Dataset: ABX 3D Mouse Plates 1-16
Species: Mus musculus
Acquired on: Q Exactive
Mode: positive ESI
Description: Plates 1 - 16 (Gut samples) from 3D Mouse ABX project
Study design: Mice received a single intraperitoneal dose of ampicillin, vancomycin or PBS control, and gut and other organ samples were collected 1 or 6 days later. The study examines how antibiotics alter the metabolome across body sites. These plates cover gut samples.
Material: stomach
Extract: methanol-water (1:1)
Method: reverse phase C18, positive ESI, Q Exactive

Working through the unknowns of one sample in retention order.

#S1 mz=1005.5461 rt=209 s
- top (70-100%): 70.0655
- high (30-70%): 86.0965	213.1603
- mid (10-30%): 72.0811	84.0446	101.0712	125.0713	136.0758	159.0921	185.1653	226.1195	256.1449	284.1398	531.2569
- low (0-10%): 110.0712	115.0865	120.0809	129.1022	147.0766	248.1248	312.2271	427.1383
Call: Likely formula C50H72N10O12 ([M+H]+, ion C50H73N10O12+). Likely class: Polypeptides.
Structure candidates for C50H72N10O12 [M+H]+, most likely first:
- CC(C)CC(N)C(=O)NC(C(=O)NC(C(=O)NC(Cc1ccc(O)cc1)C(=O)N1CCCC1C(=O)NC(Cc1c[nH]c2ccccc12)C(=O)NC(C(=O)NC(CCC(N)=O)C(=O)O)C(C)O)C(C)C)C(C)C (in silico), p=0.13
- other, p=0.87
Peaks:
- m/z 70.0655 C4H8N+
- m/z 72.0811 C4H10N+
- m/z 84.0446 C4H6NO+
- m/z 86.0965 C5H12N+
- m/z 101.0712 C4H9N2O+
- m/z 110.0712 C5H8N3+
- m/z 115.0865 C5H11N2O+
- m/z 120.0809 C8H10N+
- m/z 125.0713 C6H9N2O+
- m/z 129.1022 C6H13N2O+
- m/z 136.0758 C8H10NO+
- m/z 147.0766 C5H11N2O3+
- m/z 159.0921 C10H11N2+
- m/z 185.1653 C10H21N2O+
- m/z 213.1603 C11H21N2O2+
- m/z 226.1195 C10H16N3O3+
- m/z 256.1449 C15H18N3O+
- m/z 284.1398 C16H18N3O2+

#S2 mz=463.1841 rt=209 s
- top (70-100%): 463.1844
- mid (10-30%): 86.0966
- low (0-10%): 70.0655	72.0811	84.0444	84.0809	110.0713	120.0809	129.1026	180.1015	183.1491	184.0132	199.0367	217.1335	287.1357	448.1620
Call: Tentatively Diferuloyl putrescine, COc1cc(C=CC(=O)NCCCCNC(=O)C=Cc2ccc(O)c(OC)c2)ccc1O (C24H28N2O6, [M+Na]+). Likely class: Cinnamic acids and derivatives.
Structure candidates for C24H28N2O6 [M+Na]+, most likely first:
- Diferuloyl putrescine, COc1cc(C=CC(=O)NCCCCNC(=O)C=Cc2ccc(O)c(OC)c2)ccc1O, p=0.66
- COc1ccc(C=CC(=O)NCCCCNC(=O)C=Cc2ccc(OC)c(O)c2)cc1O, p=0.05
- other, p=0.29
Peaks:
- m/z 70.0655 C4H8N+
- m/z 72.0811 C4H10N+
- m/z 84.0444 C4H6NO+
- m/z 84.0809 C5H10N+
- m/z 86.0966 C5H12N+
- m/z 120.0809 C8H10N+
- m/z 129.1026 C6H13N2O+
- m/z 180.1015 C10H14NO2+
- m/z 183.1491 C10H19N2O+
- m/z 199.0367 C10H8NaO3+
- m/z 217.1335 C13H17N2O+
- m/z 287.1357 C14H20N2NaO3+
- m/z 448.1620 C23H25N2NaO6+•
- m/z 463.1844 C24H28N2NaO6+ precursor

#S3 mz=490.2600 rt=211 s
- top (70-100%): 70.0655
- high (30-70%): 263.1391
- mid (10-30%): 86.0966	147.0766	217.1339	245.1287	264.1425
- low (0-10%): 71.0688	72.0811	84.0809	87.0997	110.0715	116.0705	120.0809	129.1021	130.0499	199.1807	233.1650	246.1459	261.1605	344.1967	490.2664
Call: Small ions: 147.0766 C5H11N2O3+, 120.0809 C8H10N+, 86.0966 C5H12N+, 72.0811 C4H10N+, 70.0655 C4H8N+.

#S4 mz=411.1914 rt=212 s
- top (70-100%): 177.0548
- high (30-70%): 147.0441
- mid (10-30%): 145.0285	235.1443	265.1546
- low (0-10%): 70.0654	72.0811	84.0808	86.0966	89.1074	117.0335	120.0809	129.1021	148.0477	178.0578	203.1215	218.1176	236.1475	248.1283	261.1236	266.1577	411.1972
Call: [M+H]+ of C23H26N2O5, probably COc1cc(C=CC(=O)NCCCCNC(=O)C=Cc2ccc(O)cc2)ccc1O. Likely class: Cinnamic acids and derivatives.
Structure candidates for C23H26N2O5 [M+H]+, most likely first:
- COc1cc(C=CC(=O)NCCCCNC(=O)C=Cc2ccc(O)cc2)ccc1O, p=0.72
- Coumaroyl feruloylputrescine, COc1cc(C=CC(=O)N(CCCCN)C(=O)C=Cc2ccc(O)cc2)ccc1O, p=0.04
- other, p=0.24
Peaks:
- m/z 72.0811 C4H10N+
- m/z 86.0966 C5H12N+
- m/z 89.1074 C4H13N2+
- m/z 120.0809 C8H10N+
- m/z 145.0285 C9H5O2+
- m/z 147.0441 C9H7O2+ coumaroyl acylium
- m/z 177.0548 C10H9O3+ feruloyl acylium
- m/z 218.1176 C13H16NO2+
- m/z 235.1443 C13H19N2O2+
- m/z 265.1546 C14H21N2O3+

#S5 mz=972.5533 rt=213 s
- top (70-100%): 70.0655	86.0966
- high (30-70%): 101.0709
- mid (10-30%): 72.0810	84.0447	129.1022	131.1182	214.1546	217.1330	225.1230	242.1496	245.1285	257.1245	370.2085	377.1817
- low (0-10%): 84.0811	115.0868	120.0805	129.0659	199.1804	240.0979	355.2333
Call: Best ion formula, uncertain: C46H74N11O12+.
Peaks:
- m/z 70.0655 C4H8N+
- m/z 72.0810 C4H10N+
- m/z 84.0447 C4H6NO+
- m/z 84.0811 C5H10N+
- m/z 86.0966 C5H12N+
- m/z 101.0709 C4H9N2O+
- m/z 115.0868 C5H11N2O+
- m/z 120.0805 C8H10N+
- m/z 129.0659 C5H9N2O2+
- m/z 129.1022 C6H13N2O+
- m/z 131.1182 C6H15N2O+
- m/z 199.1804 C11H23N2O+
- m/z 214.1546 C10H20N3O2+
- m/z 217.1330 C13H17N2O+
- m/z 225.1230 C11H17N2O3+
- m/z 240.0979 C10H14N3O4+
- m/z 242.1496 C11H20N3O3+
- m/z 245.1285 C14H17N2O2+
- m/z 257.1245 C10H17N4O4+

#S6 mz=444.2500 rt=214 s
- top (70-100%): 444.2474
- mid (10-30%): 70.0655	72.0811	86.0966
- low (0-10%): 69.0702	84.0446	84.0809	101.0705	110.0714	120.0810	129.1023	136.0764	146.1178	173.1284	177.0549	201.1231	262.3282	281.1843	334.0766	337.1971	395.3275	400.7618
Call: Best ion formula, uncertain: C24H34N3O5+. This ion alone may not settle the call.
Peaks:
- m/z 69.0702 C5H9+
- m/z 70.0655 C4H8N+
- m/z 72.0811 C4H10N+
- m/z 84.0446 C4H6NO+
- m/z 84.0809 C5H10N+
- m/z 86.0966 C5H12N+
- m/z 101.0705 C4H9N2O+
- m/z 110.0714 C5H8N3+
- m/z 120.0810 C8H10N+
- m/z 129.1023 C6H13N2O+
- m/z 136.0764 C8H10NO+
- m/z 146.1178 C7H16NO2+
- m/z 173.1284 C8H17N2O2+
- m/z 177.0549 C10H9O3+
- m/z 201.1231 C9H17N2O3+
- m/z 444.2474 C24H34N3O5+ precursor

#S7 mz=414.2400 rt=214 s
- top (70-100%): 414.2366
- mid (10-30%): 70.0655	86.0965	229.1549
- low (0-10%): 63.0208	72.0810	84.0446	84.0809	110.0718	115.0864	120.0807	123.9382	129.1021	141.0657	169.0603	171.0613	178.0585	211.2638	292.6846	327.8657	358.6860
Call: Small ions: 129.1021 C6H13N2O+, 120.0807 C8H10N+, 86.0965 C5H12N+, 84.0809 C5H10N+, 84.0446 C4H6NO+, 72.0810 C4H10N+, 70.0655 C4H8N+.

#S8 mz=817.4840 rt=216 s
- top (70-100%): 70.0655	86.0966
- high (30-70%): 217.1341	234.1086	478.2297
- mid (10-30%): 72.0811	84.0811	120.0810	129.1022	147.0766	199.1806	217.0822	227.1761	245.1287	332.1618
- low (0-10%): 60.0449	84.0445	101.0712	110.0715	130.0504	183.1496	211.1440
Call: Best ion formula, uncertain: C40H65N8O10+.
Peaks:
- m/z 60.0449 C2H6NO+
- m/z 70.0655 C4H8N+
- m/z 72.0811 C4H10N+
- m/z 84.0445 C4H6NO+
- m/z 84.0811 C5H10N+
- m/z 86.0966 C5H12N+
- m/z 101.0712 C4H9N2O+
- m/z 110.0715 C5H8N3+
- m/z 120.0810 C8H10N+
- m/z 129.1022 C6H13N2O+
- m/z 130.0504 C5H8NO3+
- m/z 147.0766 C5H11N2O3+
- m/z 183.1496 C10H19N2O+
- m/z 199.1806 C11H23N2O+
- m/z 211.1440 C11H19N2O2+
- m/z 217.0822 C8H13N2O5+
- m/z 217.1341 C13H17N2O+
- m/z 227.1761 C12H23N2O2+
- m/z 234.1086 C8H16N3O5+
- m/z 245.1287 C14H17N2O2+
- m/z 478.2297 C22H32N5O7+

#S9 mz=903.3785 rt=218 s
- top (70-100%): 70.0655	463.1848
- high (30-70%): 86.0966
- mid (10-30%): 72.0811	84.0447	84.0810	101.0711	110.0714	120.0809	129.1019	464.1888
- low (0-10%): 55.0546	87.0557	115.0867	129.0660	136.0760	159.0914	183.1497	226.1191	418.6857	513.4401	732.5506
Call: Tentatively Diferuloyl putrescine, COc1cc(C=CC(=O)NCCCCNC(=O)C=Cc2ccc(O)c(OC)c2)ccc1O (C24H28N2O6, [2M+Na]+). Likely class: Cinnamic acids and derivatives. This ion alone may not settle the call.
Peaks:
- m/z 70.0655 C4H8N+
- m/z 72.0811 C4H10N+
- m/z 84.0447 C4H6NO+
- m/z 84.0810 C5H10N+
- m/z 86.0966 C5H12N+
- m/z 101.0711 C4H9N2O+
- m/z 110.0714 C5H8N3+
- m/z 120.0809 C8H10N+
- m/z 129.1019 C6H13N2O+
- m/z 136.0760 C8H10NO+
- m/z 226.1191 C10H16N3O3+

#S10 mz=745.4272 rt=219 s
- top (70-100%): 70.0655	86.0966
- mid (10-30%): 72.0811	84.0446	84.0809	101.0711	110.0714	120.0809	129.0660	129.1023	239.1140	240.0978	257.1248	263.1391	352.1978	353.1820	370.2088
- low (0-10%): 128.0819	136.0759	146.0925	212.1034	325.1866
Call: Likely formula C36H56N8O9 ([M+H]+, ion C36H57N8O9+).
Peaks:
- m/z 70.0655 C4H8N+
- m/z 72.0811 C4H10N+
- m/z 84.0446 C4H6NO+
- m/z 84.0809 C5H10N+
- m/z 86.0966 C5H12N+
- m/z 101.0711 C4H9N2O+
- m/z 110.0714 C5H8N3+
- m/z 120.0809 C8H10N+
- m/z 128.0819 C5H10N3O+
- m/z 129.0660 C5H9N2O2+
- m/z 129.1023 C6H13N2O+
- m/z 136.0759 C8H10NO+
- m/z 146.0925 C5H12N3O2+
- m/z 212.1034 C9H14N3O3+
- m/z 239.1140 C10H15N4O3+
- m/z 240.0978 C10H14N3O4+
- m/z 257.1248 C10H17N4O4+
- m/z 263.1391 C14H19N2O3+

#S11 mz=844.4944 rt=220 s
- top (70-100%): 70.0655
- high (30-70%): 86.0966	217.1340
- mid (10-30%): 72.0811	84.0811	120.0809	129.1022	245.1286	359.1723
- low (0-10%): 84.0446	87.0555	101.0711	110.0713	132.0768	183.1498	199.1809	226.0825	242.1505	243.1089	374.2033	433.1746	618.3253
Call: Best ion formula, uncertain: C41H66N9O10+.
Peaks:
- m/z 70.0655 C4H8N+
- m/z 72.0811 C4H10N+
- m/z 84.0446 C4H6NO+
- m/z 84.0811 C5H10N+
- m/z 86.0966 C5H12N+
- m/z 87.0555 C3H7N2O+
- m/z 101.0711 C4H9N2O+
- m/z 110.0713 C5H8N3+
- m/z 120.0809 C8H10N+
- m/z 129.1022 C6H13N2O+
- m/z 132.0768 C4H10N3O2+
- m/z 183.1498 C10H19N2O+
- m/z 199.1809 C11H23N2O+
- m/z 217.1340 C13H17N2O+
- m/z 226.0825 C9H12N3O4+
- m/z 242.1505 C11H20N3O3+
- m/z 243.1089 C9H15N4O4+
- m/z 245.1286 C14H17N2O2+

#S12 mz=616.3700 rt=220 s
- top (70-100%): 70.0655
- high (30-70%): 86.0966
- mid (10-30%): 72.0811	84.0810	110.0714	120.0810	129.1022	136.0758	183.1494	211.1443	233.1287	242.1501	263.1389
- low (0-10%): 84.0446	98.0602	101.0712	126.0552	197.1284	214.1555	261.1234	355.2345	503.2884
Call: Likely formula C32H49N5O7 ([M+H]+, ion C32H50N5O7+). Likely class: Polypeptides.
Peaks:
- m/z 70.0655 C4H8N+
- m/z 72.0811 C4H10N+
- m/z 84.0446 C4H6NO+
- m/z 84.0810 C5H10N+
- m/z 86.0966 C5H12N+
- m/z 98.0602 C5H8NO+
- m/z 101.0712 C4H9N2O+
- m/z 110.0714 C5H8N3+
- m/z 120.0810 C8H10N+
- m/z 126.0552 C6H8NO2+
- m/z 129.1022 C6H13N2O+
- m/z 136.0758 C8H10NO+
- m/z 183.1494 C10H19N2O+
- m/z 197.1284 C10H17N2O2+
- m/z 211.1443 C11H19N2O2+
- m/z 214.1555 C10H20N3O2+
- m/z 233.1287 C13H17N2O2+
- m/z 242.1501 C11H20N3O3+
- m/z 261.1234 C14H17N2O3+
- m/z 263.1389 C14H19N2O3+
- m/z 355.2345 C17H31N4O4+

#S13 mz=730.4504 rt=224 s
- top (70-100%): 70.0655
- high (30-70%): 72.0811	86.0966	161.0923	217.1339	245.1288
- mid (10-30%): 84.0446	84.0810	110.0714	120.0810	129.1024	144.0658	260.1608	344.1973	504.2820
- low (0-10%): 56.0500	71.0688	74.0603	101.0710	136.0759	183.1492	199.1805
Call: Best ion formula, uncertain: C37H60N7O8+. This ion alone may not settle the call.
Peaks:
- m/z 56.0500 C3H6N+
- m/z 70.0655 C4H8N+
- m/z 72.0811 C4H10N+
- m/z 74.0603 C3H8NO+
- m/z 84.0446 C4H6NO+
- m/z 84.0810 C5H10N+
- m/z 86.0966 C5H12N+
- m/z 101.0710 C4H9N2O+
- m/z 110.0714 C5H8N3+
- m/z 120.0810 C8H10N+
- m/z 129.1024 C6H13N2O+
- m/z 136.0759 C8H10NO+
- m/z 144.0658 C6H10NO3+
- m/z 161.0923 C6H13N2O3+
- m/z 183.1492 C10H19N2O+
- m/z 199.1805 C11H23N2O+
- m/z 217.1339 C13H17N2O+
- m/z 245.1288 C14H17N2O2+
- m/z 260.1608 C11H22N3O4+
- m/z 344.1973 C19H26N3O3+
- m/z 504.2820 C25H38N5O6+

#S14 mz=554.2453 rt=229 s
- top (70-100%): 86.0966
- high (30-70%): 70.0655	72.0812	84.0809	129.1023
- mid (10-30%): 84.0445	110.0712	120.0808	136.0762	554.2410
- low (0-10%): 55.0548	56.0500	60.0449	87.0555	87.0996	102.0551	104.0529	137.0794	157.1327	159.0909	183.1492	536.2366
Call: Small ions: 136.0762 C8H10NO+, 129.1023 C6H13N2O+, 120.0808 C8H10N+, 110.0712 C5H8N3+, 102.0551 C4H8NO2+, 86.0966 C5H12N+, 84.0809 C5H10N+, 84.0445 C4H6NO+, 72.0812 C4H10N+, 70.0655 C4H8N+, 60.0449 C2H6NO+. Formula candidates: C24H36N5O10+ (score 0.13, explains 92%).

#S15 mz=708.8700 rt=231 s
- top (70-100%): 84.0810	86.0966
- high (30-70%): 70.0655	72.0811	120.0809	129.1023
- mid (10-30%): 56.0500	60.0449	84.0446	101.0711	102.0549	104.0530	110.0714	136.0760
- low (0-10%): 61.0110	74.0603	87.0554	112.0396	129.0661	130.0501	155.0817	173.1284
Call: Small ions: 155.0817 C7H11N2O2+, 136.0760 C8H10NO+, 130.0501 C5H8NO3+, 129.1023 C6H13N2O+, 129.0661 C5H9N2O2+, 120.0809 C8H10N+, 112.0396 C5H6NO2+, 110.0714 C5H8N3+, 102.0549 C4H8NO2+, 101.0711 C4H9N2O+, 87.0554 C3H7N2O+, 86.0966 C5H12N+, 84.0810 C5H10N+, 84.0446 C4H6NO+, 74.0603 C3H8NO+, 72.0811 C4H10N+, 70.0655 C4H8N+, 60.0449 C2H6NO+, 56.0500 C3H6N+.
